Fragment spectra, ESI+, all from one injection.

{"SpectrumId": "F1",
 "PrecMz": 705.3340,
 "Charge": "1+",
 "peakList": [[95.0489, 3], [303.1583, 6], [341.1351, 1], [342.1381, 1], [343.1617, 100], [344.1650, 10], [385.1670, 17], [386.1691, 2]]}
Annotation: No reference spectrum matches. Formula candidates: C37H50N2NaO10+ 0.34. It comes off at 4.3 min.

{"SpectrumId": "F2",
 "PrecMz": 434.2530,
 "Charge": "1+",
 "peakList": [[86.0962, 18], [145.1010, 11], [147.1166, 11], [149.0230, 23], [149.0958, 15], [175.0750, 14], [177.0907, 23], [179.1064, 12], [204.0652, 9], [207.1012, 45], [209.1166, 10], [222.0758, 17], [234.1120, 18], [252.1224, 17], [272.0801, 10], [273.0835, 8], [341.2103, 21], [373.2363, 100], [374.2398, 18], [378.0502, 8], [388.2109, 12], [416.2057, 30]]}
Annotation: Tentative composition C24H36NO6+. A better scan would help confirm this. (p = 0.80). It comes off at 4.0 min.
Peaks:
- m/z 388.2109 C22H30NO5+ (loss of C2H6O)
- m/z 373.2363 C23H33O4+ (loss of CH3NO2)
- m/z 341.2103 C22H29O3+ (loss of C2H7NO3)
- m/z 252.1224 C13H18NO4+
- m/z 234.1120 C13H16NO3+
- m/z 222.0758 C11H12NO4+
- m/z 209.1166 C12H17O3+
- m/z 207.1012 C12H15O3+
- m/z 204.0652 C11H10NO3+
- m/z 179.1064 C11H15O2+
- m/z 177.0907 C11H13O2+
- m/z 175.0750 C11H11O2+
- m/z 149.0958 C10H13O+
- m/z 149.0230 C8H5O3+
- m/z 147.1166 C11H15+
- m/z 145.1010 C11H13+
- m/z 86.0962 C5H12N+

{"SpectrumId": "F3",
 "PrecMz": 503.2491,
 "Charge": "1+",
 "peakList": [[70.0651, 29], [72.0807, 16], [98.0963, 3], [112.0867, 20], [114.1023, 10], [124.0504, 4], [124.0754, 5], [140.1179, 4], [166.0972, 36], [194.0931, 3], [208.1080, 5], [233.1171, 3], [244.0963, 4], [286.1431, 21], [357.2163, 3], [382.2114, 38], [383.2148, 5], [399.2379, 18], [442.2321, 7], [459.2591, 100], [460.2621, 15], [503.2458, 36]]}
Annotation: Ion C25H35N4O7+, likely [M+H]+ of C25H34N4O7; structure open. (p = 0.79). It comes off at 4.2 min.
Peaks:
- m/z 503.2458 C25H35N4O7+ precursor
- m/z 459.2591 C24H35N4O5+ (loss of CO2)
- m/z 442.2321 C24H32N3O5+ (loss of CH3NO2)
- m/z 382.2114 C22H28N3O3+
- m/z 286.1431 C17H20NO3+
- m/z 208.1080 C10H14N3O2+
- m/z 166.0972 C8H12N3O+
- m/z 124.0754 C7H10NO+
- m/z 124.0504 C5H6N3O+
- m/z 114.1023 C5H12N3+
- m/z 112.0867 C5H10N3+
- m/z 72.0807 C4H10N+
- m/z 70.0651 C4H8N+

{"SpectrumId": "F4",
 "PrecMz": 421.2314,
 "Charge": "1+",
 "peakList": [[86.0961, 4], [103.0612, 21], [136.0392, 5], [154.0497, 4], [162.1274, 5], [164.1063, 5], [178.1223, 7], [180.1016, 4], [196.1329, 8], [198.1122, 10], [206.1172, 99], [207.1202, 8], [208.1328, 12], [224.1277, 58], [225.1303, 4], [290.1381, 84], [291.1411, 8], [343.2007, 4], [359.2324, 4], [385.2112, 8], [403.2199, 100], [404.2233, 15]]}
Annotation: Tentative composition C22H33N2O6+. This ion alone may not settle the call. (p = 0.64). It comes off at 3.9 min.
Peaks:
- m/z 385.2112 C22H29N2O4+ (loss of 2 H2O)
- m/z 359.2324 C21H31N2O3+ (loss of CH2O3)
- m/z 343.2007 C20H27N2O3+ (loss of C2H6O3)
- m/z 290.1381 C16H20NO4+
- m/z 224.1277 C12H18NO3+
- m/z 208.1328 C12H18NO2+
- m/z 206.1172 C12H16NO2+
- m/z 198.1122 C10H16NO3+
- m/z 196.1329 C11H18NO2+
- m/z 178.1223 C11H16NO+
- m/z 164.1063 C10H14NO+
- m/z 162.1274 C11H16N+
- m/z 154.0497 C7H8NO3+
- m/z 136.0392 C7H6NO2+
- m/z 86.0961 C5H12N+

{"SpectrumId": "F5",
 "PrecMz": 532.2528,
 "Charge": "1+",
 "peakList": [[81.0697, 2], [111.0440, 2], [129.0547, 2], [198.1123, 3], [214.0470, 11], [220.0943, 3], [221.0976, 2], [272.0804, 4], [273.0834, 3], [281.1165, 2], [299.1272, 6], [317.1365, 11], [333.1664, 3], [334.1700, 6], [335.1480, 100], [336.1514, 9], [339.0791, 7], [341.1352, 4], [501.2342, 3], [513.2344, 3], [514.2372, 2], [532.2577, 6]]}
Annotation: Tentative composition C28H38NO9+. (p = 0.51). It comes off at 4.0 min.
Peaks:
- m/z 532.2577 C28H38NO9+ precursor
- m/z 335.1480 C18H23O6+
- m/z 317.1365 C18H21O5+
- m/z 299.1272 C18H19O4+
- m/z 214.0470 C9H10O6+•

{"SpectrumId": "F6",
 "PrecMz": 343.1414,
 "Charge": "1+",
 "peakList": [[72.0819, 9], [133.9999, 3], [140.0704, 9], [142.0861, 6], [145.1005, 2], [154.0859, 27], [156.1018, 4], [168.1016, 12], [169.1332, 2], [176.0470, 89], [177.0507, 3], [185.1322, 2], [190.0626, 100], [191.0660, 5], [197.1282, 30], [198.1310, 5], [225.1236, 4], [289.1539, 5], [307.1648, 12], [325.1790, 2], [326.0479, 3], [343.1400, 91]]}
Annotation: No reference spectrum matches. No confident formula. Mass differences fit HCl to 307.1648. By mass alone: 154.0859 C8H12NO2+, 142.0861 C7H12NO2+, 140.0704 C7H10NO2+. It comes off at 4.4 min.

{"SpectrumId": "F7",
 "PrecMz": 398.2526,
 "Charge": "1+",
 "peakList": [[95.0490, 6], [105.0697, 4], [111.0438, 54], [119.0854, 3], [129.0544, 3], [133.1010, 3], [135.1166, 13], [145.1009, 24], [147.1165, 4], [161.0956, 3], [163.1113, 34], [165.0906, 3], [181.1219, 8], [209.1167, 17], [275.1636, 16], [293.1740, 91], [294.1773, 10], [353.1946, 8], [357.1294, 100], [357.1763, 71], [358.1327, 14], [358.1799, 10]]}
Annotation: Tentative composition C21H36NO6+. A better scan would help confirm this. (p = 0.79). It comes off at 4.2 min.
Peaks:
- m/z 353.1946 C19H29O6+ (loss of C2H7N)
- m/z 293.1740 C17H25O4+
- m/z 209.1167 C12H17O3+
- m/z 181.1219 C11H17O2+
- m/z 163.1113 C11H15O+
- m/z 145.1009 C11H13+
- m/z 135.1166 C10H15+
- m/z 111.0438 C6H7O2+
- m/z 105.0697 C8H9+
- m/z 95.0490 C6H7O+

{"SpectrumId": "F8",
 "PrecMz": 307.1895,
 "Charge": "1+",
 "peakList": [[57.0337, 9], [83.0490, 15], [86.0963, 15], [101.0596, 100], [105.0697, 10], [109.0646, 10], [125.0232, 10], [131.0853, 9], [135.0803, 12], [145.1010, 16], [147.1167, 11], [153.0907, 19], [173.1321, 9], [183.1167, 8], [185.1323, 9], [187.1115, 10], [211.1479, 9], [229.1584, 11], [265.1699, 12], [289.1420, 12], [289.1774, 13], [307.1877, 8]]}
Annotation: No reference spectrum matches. No confident formula. By mass alone: 173.1321 C13H17+, 147.1167 C11H15+, 145.1010 C11H13+, 135.0803 C9H11O+, 131.0853 C10H11+, 125.0232 C6H5O3+, 109.0646 C7H9O+, 105.0697 C8H9+, 101.0596 C5H9O2+, 86.0963 C5H12N+, 83.0490 C5H7O+, 57.0337 C3H5O+. It comes off at 4.4 min.

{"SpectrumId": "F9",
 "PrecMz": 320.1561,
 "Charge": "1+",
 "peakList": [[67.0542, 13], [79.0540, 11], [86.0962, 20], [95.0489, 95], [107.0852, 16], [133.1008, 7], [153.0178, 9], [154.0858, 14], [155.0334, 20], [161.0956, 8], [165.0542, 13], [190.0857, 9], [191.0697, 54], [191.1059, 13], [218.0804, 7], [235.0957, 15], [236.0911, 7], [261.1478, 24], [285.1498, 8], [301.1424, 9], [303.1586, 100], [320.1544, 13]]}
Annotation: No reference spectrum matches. No confident formula. By mass alone: 154.0858 C8H12NO2+, 133.1008 C10H13+, 107.0852 C8H11+, 95.0489 C6H7O+, 86.0962 C5H12N+, 79.0540 C6H7+, 67.0542 C5H7+. It comes off at 4.3 min.

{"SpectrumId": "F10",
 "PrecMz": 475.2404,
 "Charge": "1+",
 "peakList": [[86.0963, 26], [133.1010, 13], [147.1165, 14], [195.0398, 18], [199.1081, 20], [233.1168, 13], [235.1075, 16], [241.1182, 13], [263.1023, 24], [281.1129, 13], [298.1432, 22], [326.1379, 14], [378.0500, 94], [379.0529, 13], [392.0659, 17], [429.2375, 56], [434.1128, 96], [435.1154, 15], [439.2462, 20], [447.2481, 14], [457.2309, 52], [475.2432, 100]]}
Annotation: Tentative composition C25H35N2O7+. A better scan would help confirm this. (p = 0.71). It comes off at 4.4 min.
Peaks:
- m/z 475.2432 C25H35N2O7+ precursor
- m/z 457.2309 C25H33N2O6+ (loss of H2O)
- m/z 447.2481 C24H35N2O6+ (loss of CO)
- m/z 429.2375 C24H33N2O5+ (loss of CH2O2)
- m/z 326.1379 C19H20NO4+
- m/z 298.1432 C18H20NO3+
- m/z 281.1129 C13H17N2O5+
- m/z 263.1023 C13H15N2O4+
- m/z 241.1182 C11H17N2O4+
- m/z 235.1075 C12H15N2O3+
- m/z 233.1168 C14H17O3+
- m/z 199.1081 C9H15N2O3+
- m/z 195.0398 C8H7N2O4+
- m/z 147.1165 C11H15+
- m/z 133.1010 C10H13+
- m/z 86.0963 C5H12N+

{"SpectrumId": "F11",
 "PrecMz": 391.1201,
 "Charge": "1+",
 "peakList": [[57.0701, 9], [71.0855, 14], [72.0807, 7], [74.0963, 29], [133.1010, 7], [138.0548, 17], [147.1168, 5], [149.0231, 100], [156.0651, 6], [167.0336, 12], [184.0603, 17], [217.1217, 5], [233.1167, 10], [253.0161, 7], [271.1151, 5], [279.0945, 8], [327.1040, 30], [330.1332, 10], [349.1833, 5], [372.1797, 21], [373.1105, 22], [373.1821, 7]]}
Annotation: Tentative composition C20H23O6S+. This ion alone may not settle the call. (p = 0.65). It comes off at 3.8 min.
Peaks:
- m/z 373.1105 C20H21O5S+ (loss of H2O)
- m/z 327.1040 C19H19O3S+ (loss of CH2O2 + H2O)
- m/z 271.1151 C17H19OS+
- m/z 253.0161 C11H9O5S+
- m/z 233.1167 C14H17O3+
- m/z 217.1217 C14H17O2+
- m/z 167.0336 C8H7O4+
- m/z 149.0231 C8H5O3+
- m/z 147.1168 C11H15+
- m/z 133.1010 C10H13+
- m/z 71.0855 C5H11+
- m/z 57.0701 C4H9+

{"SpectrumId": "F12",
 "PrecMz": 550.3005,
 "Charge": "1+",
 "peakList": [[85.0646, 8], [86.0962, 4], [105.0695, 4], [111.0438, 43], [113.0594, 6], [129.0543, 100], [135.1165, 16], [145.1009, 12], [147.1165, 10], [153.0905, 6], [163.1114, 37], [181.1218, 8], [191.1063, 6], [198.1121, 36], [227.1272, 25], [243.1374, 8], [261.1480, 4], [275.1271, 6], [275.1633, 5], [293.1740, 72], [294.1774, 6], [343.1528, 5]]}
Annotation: Tentative composition C29H44NO9+. (p = 0.71). It comes off at 4.3 min.
Peaks:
- m/z 343.1528 C20H23O5+
- m/z 293.1740 C17H25O4+
- m/z 275.1633 C17H23O3+
- m/z 275.1271 C16H19O4+
- m/z 243.1374 C16H19O2+
- m/z 227.1272 C12H19O4+
- m/z 198.1121 C10H16NO3+
- m/z 191.1063 C12H15O2+
- m/z 181.1218 C11H17O2+
- m/z 163.1114 C11H15O+
- m/z 153.0905 C9H13O2+
- m/z 147.1165 C11H15+
- m/z 145.1009 C11H13+
- m/z 135.1165 C10H15+
- m/z 129.0543 C6H9O3+
- m/z 113.0594 C6H9O2+
- m/z 111.0438 C6H7O2+
- m/z 105.0695 C8H9+
- m/z 85.0646 C5H9O+

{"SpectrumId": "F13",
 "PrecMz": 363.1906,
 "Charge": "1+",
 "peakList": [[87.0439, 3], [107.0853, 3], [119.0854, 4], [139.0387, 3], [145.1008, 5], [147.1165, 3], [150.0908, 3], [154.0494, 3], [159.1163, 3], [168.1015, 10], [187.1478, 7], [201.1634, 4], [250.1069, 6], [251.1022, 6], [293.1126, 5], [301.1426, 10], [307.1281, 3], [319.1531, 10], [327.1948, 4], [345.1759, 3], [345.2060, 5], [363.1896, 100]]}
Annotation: Tentative composition C19H27N2O5+. (p = 0.83). It comes off at 4.1 min.
Peaks:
- m/z 363.1896 C19H27N2O5+ precursor
- m/z 319.1531 C18H23O5+ (loss of CH4N2)
- m/z 307.1281 C15H19N2O5+ (loss of C4H8)
- m/z 301.1426 C18H21O4+ (loss of CH6N2O)
- m/z 293.1126 C14H17N2O5+ (loss of C5H10)
- m/z 251.1022 C12H15N2O4+
- m/z 250.1069 C13H16NO4+
- m/z 201.1634 C15H21+
- m/z 187.1478 C14H19+
- m/z 168.1015 C9H14NO2+
- m/z 159.1163 C12H15+
- m/z 154.0494 C7H8NO3+
- m/z 150.0908 C9H12NO+
- m/z 147.1165 C11H15+
- m/z 145.1008 C11H13+
- m/z 139.0387 C7H7O3+
- m/z 119.0854 C9H11+
- m/z 107.0853 C8H11+
- m/z 87.0439 C4H7O2+

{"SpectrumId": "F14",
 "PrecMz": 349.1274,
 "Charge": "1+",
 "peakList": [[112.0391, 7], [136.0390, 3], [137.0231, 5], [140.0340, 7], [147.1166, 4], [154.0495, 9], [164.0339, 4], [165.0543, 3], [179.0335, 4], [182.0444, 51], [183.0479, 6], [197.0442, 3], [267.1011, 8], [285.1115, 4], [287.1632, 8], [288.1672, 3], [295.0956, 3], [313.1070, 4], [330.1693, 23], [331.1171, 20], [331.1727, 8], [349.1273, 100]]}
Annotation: Composition C18H21O7+; not identified further. This ion alone may not settle the call. It comes off at 4.4 min.

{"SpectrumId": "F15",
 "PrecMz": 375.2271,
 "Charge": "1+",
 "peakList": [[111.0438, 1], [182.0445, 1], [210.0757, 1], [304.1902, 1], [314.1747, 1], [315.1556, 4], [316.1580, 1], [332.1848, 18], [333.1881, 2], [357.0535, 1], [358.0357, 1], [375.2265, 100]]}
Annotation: Tentative composition C21H31N2O4+. This ion alone may not settle the call. (p = 0.54). It comes off at 4.4 min.
Peaks:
- m/z 375.2265 C21H31N2O4+ precursor
- m/z 332.1848 C19H26NO4+ (loss of C2H5N)
- m/z 314.1747 C19H24NO3+ (loss of C2H7NO)
- m/z 304.1902 C18H26NO3+ (loss of C3H5NO)
- m/z 182.0445 C8H8NO4+
- m/z 111.0438 C6H7O2+

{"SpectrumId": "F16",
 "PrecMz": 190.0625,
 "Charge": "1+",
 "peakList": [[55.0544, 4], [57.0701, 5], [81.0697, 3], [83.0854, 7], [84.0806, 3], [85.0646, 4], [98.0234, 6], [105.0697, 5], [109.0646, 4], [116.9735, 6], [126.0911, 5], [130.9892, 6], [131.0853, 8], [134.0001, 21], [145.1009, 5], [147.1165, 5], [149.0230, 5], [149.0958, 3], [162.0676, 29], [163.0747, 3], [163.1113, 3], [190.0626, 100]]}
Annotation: Ion C8H13ClNO2+, likely [M+H]+ of C8H12ClNO2; structure open. A better scan would help confirm this. (p = 0.71). It comes off at 3.9 min.
Peaks:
- m/z 190.0626 C8H13ClNO2+ precursor
- m/z 162.0676 C7H13ClNO+ (loss of CO)
- m/z 134.0001 C4H5ClNO2+ (loss of C4H8)
- m/z 130.9892 C5H4ClO2+ (loss of C3H9N)
- m/z 126.0911 C7H12NO+ (loss of CHClO)
- m/z 116.9735 C4H2ClO2+ (loss of C4H11N)
- m/z 109.0646 C7H9O+ (loss of CH4ClNO)
- m/z 105.0697 C8H9+ (loss of H4ClNO2)
- m/z 98.0234 C4H4NO2+ (loss of C4H9Cl)
- m/z 85.0646 C5H9O+
- m/z 84.0806 C5H10N+
- m/z 83.0854 C6H11+
- m/z 81.0697 C6H9+
- m/z 57.0701 C4H9+
- m/z 55.0544 C4H7+

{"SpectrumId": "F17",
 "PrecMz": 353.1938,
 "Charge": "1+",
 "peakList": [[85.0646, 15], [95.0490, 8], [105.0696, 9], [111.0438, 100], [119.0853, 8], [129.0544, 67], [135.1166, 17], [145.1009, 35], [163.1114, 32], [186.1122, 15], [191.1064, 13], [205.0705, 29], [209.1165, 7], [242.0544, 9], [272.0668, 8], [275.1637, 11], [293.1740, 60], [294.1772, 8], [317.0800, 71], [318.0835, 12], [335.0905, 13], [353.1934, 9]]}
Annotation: Tentative composition C19H29O6+. A better scan would help confirm this. (p = 0.76). It comes off at 4.3 min.
Peaks:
- m/z 353.1934 C19H29O6+ precursor
- m/z 293.1740 C17H25O4+ (loss of C2H4O2)
- m/z 275.1637 C17H23O3+ (loss of C2H6O3)
- m/z 209.1165 C12H17O3+
- m/z 205.0705 C8H13O6+
- m/z 191.1064 C12H15O2+
- m/z 163.1114 C11H15O+
- m/z 145.1009 C11H13+
- m/z 135.1166 C10H15+
- m/z 129.0544 C6H9O3+
- m/z 119.0853 C9H11+
- m/z 111.0438 C6H7O2+
- m/z 105.0696 C8H9+
- m/z 95.0490 C6H7O+
- m/z 85.0646 C5H9O+

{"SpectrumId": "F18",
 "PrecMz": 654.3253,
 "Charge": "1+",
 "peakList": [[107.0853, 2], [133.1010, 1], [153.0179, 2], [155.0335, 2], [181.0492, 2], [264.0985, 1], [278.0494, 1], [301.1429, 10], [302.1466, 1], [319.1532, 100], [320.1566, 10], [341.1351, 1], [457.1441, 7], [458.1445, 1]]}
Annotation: Ion C36H48NO10+, likely [2M+NH4]+ of C18H22O5; structure open. This ion alone may not settle the call. (p = 0.87). It comes off at 3.9 min.
Peaks:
- m/z 319.1532 C18H23O5+
- m/z 301.1429 C18H21O4+

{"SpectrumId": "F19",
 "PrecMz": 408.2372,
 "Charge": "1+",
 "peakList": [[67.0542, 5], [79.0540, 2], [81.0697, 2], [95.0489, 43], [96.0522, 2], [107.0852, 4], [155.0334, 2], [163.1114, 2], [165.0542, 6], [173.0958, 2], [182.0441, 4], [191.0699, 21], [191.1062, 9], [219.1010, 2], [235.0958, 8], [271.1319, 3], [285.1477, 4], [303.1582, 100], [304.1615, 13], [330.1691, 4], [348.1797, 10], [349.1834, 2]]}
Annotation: Tentative composition C22H34NO6+. (p = 0.78). It comes off at 4.3 min.
Peaks:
- m/z 348.1797 C19H26NO5+ (loss of C3H8O)
- m/z 330.1691 C19H24NO4+ (loss of C3H10O2)
- m/z 303.1582 C18H23O4+
- m/z 235.0958 C13H15O4+
- m/z 191.1062 C12H15O2+
- m/z 191.0699 C11H11O3+
- m/z 165.0542 C9H9O3+
- m/z 107.0852 C8H11+
- m/z 95.0489 C6H7O+
- m/z 67.0542 C5H7+

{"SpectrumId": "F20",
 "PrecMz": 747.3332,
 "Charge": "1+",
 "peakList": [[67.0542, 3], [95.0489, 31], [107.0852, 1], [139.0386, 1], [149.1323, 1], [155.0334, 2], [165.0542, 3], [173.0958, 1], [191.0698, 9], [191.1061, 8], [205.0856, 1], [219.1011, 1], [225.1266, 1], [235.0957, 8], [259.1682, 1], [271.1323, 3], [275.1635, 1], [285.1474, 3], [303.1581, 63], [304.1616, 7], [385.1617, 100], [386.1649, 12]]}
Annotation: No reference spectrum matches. Formula candidates: C40H52NaO12+ 0.17. By mass alone: 95.0489 C6H7O+. It comes off at 4.3 min.

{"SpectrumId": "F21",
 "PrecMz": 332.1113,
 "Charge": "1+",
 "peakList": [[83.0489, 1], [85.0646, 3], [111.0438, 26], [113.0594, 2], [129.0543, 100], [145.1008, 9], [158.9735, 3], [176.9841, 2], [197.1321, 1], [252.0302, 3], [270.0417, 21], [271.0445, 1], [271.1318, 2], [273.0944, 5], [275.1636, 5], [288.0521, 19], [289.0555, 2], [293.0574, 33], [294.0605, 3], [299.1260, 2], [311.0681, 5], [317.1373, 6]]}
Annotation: Tentative composition C17H18NO6+. A better scan would help confirm this. (p = 0.78). It comes off at 4.3 min.
Peaks:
- m/z 145.1008 C11H13+
- m/z 129.0543 C6H9O3+
- m/z 111.0438 C6H7O2+

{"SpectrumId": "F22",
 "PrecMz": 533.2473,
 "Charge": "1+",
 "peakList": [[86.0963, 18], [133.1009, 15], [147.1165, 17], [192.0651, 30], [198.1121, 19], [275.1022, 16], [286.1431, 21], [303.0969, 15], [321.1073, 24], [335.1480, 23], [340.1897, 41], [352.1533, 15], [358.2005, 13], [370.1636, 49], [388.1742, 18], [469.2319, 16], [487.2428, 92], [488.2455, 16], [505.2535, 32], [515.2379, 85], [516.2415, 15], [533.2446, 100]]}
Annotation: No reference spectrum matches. Formula candidates: C27H37N2O9+ 0.87. The first would be C27H36N2O9 as [M+H]+. Assuming C27H37N2O9+: peaks explained: 515.2379 C27H35N2O8+, 505.2535 C26H37N2O8+, 487.2428 C26H35N2O7+, 469.2319 C26H33N2O6+, 388.1742 C21H26NO6+, 370.1636 C21H24NO5+, 358.2005 C21H28NO4+, 352.1533 C21H22NO4+, 340.1897 C21H26NO3+, 335.1480 C18H23O6+, 321.1073 C15H17N2O6+, 303.0969 C15H15N2O5+, 286.1431 C17H20NO3+, 275.1022 C14H15N2O4+, 198.1121 C10H16NO3+, 192.0651 C10H10NO3+, 147.1165 C11H15+, 133.1009 C10H13+, 86.0963 C5H12N+. Mass differences fit H2O to 515.2379, CO to 505.2535, CH2O2 to 487.2428, CH2O2 + H2O to 469.2319. It comes off at 4.2 min.

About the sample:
Species: Alternaria
Mass spectrometer: Q Exactive
Material: fungal culture extract
Time: 3 weeks
Extract: ethyl acetate
Method: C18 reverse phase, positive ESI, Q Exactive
Dataset: Chemical and Genetic Fungal Diversity
